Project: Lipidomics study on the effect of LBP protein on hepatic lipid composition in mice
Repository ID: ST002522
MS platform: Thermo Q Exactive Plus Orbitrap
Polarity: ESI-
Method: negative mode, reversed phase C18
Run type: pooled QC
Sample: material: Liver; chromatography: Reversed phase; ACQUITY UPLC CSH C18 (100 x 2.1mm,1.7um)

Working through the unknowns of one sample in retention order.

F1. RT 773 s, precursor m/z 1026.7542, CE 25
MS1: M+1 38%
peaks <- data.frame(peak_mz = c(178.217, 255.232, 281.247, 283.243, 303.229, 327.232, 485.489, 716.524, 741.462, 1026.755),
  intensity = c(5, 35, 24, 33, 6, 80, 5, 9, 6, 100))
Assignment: C61H105NO9P-; most likely C61H106NO9P as [M-H]-. No structure assigned. Likely class: Glycerophospholipids. Confidence 0.84.
Structure candidates for C61H106NO9P [M-H]-, most likely first: CCC=CCC=CCC=CCC=CCC=CCC=CCCC(=O)OC(COC(=O)CCCCCCCCCCCCCCC)COP(=O)(O)OCCNC(=O)CCCCCCCCCC=CCCCCCC 0.28; CCC=CCC=CCC=CCC=CCC=CCC=CCCC(=O)OCC(COP(=O)(O)OCCNC(=O)CCCCCCCCCC=CCCCCCC)OC(=O)CCCCCCCCCCCCCCC 0.07; CCC=CCC=CCC=CCC=CCC=CCC=CCCC(=O)OCC(COP(=O)(O)OCCNC(=O)CCCCCCCCCCCCCCC)OC(=O)CCCCCCCC=CCCCCCCCC 0.06; CCC=CCC=CCC=CCC=CCC=CCC=CCCC(=O)OCC(COP(=O)(O)OCCNC(=O)CCCCCCC)OC(=O)CCCCCCCCCCCCCCCC=CCCCCCCCC 0.04; CCC=CCC=CCC=CCC=CCC=CCC=CCCC(=O)OCC(COP(=O)(O)OCCNC(=O)CCCCCCCCC)OC(=O)CCCCCCCCCCCCCC=CCCCCCCCC 0.04; none of these 0.51

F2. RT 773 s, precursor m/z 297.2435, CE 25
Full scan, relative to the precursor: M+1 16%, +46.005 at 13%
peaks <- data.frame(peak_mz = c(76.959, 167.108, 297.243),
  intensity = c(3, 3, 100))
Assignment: Composition C18H33O3-; not identified further. This scan alone may not settle the call. Confidence 0.95.

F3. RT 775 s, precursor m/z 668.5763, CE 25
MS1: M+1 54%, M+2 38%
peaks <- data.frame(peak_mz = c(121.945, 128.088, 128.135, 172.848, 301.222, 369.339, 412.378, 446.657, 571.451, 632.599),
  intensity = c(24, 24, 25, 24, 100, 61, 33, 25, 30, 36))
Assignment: Composition C41H79ClNO3-; not identified further. Another ion of the same compound would help confirm this.

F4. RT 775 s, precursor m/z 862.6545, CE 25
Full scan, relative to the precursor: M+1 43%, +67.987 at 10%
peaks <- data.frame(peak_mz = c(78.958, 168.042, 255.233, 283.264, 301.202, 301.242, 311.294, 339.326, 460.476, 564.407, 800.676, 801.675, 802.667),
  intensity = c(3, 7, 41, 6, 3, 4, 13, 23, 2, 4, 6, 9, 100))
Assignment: Ion formula probably C47H93NO10P-. Likely class: Glycerophospholipids. Confidence 0.61.

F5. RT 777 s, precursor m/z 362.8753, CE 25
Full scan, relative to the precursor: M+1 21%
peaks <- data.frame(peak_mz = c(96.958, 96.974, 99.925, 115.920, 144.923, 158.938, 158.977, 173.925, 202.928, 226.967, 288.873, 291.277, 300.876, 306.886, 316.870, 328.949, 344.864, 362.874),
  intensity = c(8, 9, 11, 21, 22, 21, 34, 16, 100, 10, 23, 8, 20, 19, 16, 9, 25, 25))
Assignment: Likely inorganic or metal-containing ion. Confidence 0.80.

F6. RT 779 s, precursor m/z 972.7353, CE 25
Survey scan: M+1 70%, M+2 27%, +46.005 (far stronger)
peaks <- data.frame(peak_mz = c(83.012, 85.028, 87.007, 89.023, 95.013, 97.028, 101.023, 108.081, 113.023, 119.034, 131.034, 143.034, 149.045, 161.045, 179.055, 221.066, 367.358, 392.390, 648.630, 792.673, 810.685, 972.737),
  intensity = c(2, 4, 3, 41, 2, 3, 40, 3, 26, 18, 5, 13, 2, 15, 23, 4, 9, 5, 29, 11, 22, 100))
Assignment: Composition C54H102NO13-; not identified further. Likely class: Sphingolipids. Confidence 0.98.

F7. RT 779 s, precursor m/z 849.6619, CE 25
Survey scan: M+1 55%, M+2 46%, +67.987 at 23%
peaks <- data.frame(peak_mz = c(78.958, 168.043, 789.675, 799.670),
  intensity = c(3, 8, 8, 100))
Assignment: Ion formula probably C47H95ClN2O6P-.

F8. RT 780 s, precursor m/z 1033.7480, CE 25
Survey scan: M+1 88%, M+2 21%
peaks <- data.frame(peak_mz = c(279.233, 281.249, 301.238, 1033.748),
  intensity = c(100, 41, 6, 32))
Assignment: C60H106O11P-; most likely C60H107O11P as [M-H]-. No structure assigned. Likely class: Glycerophospholipids. Confidence 0.72.
Structure candidates for C60H107O11P [M-H]-, most likely first: CCCCCC=CCC=CCCCCCCCC(=O)OC(CO)COP(=O)(O)OCC(COC(=O)CCCCCCCC=CCCCCCCCC)OC(=O)CCCCCCCC=CCC=CCCCCC 0.12; CCCC=CCC=CCCCCCCCC(=O)OCC(COP(=O)(O)OCC(CO)OC(=O)CCCCCCCC=CCC=CCCCCC)OC(=O)CCCCCCCCCC=CCCCCCCCC 0.07; CCCCC=CCCCCCCCC(=O)OC(CO)COP(=O)(O)OCC(COC(=O)CCCCCCCC=CCC=CCCCCC)OC(=O)CCCCCCCCCCCC=CCC=CCCCCC 0.03; none of these 0.78

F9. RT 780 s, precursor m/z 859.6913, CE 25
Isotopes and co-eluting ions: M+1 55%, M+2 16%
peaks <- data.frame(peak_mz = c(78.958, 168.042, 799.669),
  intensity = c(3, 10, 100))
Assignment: C48H96N2O8P-; most likely C47H95N2O6P as [M+HCOO]-. No structure assigned. Confidence 0.90.

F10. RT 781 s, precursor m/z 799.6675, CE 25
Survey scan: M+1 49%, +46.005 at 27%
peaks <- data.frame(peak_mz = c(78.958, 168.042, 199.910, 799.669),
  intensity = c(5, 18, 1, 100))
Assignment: C46H92N2O6P-; most likely C46H93N2O6P as [M-H]-. No structure assigned. Confidence 0.84.

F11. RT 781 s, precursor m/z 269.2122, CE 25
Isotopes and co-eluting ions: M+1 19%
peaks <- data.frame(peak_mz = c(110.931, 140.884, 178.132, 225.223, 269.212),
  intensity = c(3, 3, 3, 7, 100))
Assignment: Ion formula probably C16H29O3-.

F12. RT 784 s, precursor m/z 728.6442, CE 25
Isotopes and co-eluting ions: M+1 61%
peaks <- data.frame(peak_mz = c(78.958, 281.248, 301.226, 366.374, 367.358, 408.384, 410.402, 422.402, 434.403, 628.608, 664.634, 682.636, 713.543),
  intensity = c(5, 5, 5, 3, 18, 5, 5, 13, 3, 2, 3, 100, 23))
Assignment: Ion formula probably C43H86NO7-. Likely class: Sphingolipids. This scan alone may not settle the call. Confidence 0.85.

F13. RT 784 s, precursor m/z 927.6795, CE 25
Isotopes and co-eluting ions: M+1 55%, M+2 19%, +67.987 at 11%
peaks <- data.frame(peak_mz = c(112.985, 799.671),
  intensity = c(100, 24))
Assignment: Composition C49H97N2NaO10P-; not identified further. Another ion of the same compound would help confirm this. Confidence 0.97.

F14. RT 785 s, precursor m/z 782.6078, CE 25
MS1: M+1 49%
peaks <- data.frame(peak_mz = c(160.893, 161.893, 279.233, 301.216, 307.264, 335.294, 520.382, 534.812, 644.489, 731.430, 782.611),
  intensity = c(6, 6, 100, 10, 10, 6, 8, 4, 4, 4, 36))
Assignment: C45H85NO7P-; most likely C45H86NO7P as [M-H]-. No structure assigned. Likely class: Glycerophospholipids. Confidence 0.84.

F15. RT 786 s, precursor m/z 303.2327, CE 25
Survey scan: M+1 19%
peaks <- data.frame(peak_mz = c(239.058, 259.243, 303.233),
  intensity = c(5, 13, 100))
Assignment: Ion formula probably C20H31O2-. This scan alone may not settle the call. Confidence 0.84.

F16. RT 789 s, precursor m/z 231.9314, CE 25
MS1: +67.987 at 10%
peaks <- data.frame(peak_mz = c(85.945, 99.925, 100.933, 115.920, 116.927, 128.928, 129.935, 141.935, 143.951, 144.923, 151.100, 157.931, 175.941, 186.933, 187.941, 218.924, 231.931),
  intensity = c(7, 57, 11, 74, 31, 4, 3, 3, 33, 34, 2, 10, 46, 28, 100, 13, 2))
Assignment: Likely inorganic or metal-containing ion. Confidence 0.80.

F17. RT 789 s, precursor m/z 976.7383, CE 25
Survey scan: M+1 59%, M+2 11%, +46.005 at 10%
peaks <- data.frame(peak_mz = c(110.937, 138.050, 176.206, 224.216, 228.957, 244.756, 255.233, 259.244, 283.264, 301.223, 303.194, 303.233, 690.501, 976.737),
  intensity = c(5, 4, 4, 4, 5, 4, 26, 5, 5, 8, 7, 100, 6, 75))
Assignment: C57H103NO9P-; most likely C57H104NO9P as [M-H]-. No structure assigned. Likely class: Glycerophospholipids. Confidence 0.96.
Structure candidates for C57H104NO9P [M-H]-, most likely first: CCC=CCC=CCC=CCC=CCCCCCCC(=O)OC(COC(=O)CCCCCCCCCCCCCCC)COP(=O)(O)OCCNC(=O)CCCCCCCCCCCCCCC 0.30; CCC=CCC=CCC=CCC=CCCCCCCC(=O)OCC(COP(=O)(O)OCCNC(=O)CCCCCCCCCCCCCCC)OC(=O)CCCCCCCCCCCCCCC 0.06; none of these 0.64

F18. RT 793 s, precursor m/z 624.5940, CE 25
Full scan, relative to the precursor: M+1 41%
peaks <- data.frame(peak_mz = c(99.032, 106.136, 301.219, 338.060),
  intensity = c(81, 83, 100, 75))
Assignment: Ion formula probably C39H78NO4-.

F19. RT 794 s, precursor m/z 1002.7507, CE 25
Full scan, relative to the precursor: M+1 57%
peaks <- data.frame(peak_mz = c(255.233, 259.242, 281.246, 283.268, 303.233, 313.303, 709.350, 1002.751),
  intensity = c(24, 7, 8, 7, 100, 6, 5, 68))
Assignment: C59H105NO9P-; most likely C59H106NO9P as [M-H]-. No structure assigned. Likely class: Glycerophospholipids. Confidence 0.85.
Structure candidates for C59H106NO9P [M-H]-, most likely first: CCC=CCC=CCC=CCC=CCCCCCCC(=O)OCC(COP(=O)(O)OCCNC(=O)CCCCCCCCCCCCCCC)OC(=O)CCCCC=CCCCCCCCCCCC 0.07; CCC=CCC=CCC=CCC=CCCCCCCC(=O)OC(COC(=O)CCCCCCCCCCCCCCC)COP(=O)(O)OCCNC(=O)CCCCCCCCCC=CCCCCCC 0.05; CCC=CCC=CCC=CCC=CCCCCCCC(=O)OCC(COP(=O)(O)OCCNC(=O)CCCCCCCCCC=CCCCCCC)OC(=O)CCCCCCCCCCCCCCC 0.05; none of these 0.83

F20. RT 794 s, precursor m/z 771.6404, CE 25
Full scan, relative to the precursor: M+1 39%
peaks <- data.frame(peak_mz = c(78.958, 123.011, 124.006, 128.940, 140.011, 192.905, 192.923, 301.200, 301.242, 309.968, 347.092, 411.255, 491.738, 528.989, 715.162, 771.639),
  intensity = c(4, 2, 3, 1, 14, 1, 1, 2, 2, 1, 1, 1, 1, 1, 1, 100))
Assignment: C44H88N2O6P-; most likely C44H89N2O6P as [M-H]-. No structure assigned. Likely class: Organic phosphoric acids and derivatives. Confidence 0.87.

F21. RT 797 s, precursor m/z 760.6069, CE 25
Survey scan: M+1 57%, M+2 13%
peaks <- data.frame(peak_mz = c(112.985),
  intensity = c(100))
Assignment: Composition C44H83NNaO7-; not identified further. Another ion of the same compound would help confirm this. Confidence 0.97.

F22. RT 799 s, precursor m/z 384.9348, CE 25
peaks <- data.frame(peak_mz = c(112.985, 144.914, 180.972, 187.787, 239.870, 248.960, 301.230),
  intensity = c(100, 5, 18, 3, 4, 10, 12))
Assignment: Reads as salt cluster ion (C6O6F9Na2-). Confidence 0.96.
